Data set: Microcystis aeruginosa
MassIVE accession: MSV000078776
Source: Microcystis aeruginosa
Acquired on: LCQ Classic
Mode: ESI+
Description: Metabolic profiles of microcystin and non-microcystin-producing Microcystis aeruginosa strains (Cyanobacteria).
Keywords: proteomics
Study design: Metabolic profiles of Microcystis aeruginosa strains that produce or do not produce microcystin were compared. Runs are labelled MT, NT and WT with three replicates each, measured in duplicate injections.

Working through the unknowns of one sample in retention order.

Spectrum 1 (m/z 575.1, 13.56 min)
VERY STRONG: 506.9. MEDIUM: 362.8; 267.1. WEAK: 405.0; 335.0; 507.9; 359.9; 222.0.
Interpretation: Reads as inorganic or metal-containing ion. Estimated probability 0.65.

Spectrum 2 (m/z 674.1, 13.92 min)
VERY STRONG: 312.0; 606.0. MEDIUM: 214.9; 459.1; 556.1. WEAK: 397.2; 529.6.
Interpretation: Reads as inorganic or metal-containing ion. Estimated probability 0.65.

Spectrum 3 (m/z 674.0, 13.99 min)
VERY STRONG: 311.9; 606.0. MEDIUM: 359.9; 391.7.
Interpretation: Reads as inorganic or metal-containing ion. Estimated probability 0.65.

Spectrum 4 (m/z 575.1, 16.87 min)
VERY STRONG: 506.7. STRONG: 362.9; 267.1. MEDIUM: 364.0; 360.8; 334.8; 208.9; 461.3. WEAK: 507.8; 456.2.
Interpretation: Reads as inorganic or metal-containing ion. Estimated probability 0.65.

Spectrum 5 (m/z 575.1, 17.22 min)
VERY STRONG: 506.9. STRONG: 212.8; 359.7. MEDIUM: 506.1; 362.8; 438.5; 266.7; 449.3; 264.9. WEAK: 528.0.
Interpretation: Reads as inorganic or metal-containing ion. Estimated probability 0.65.
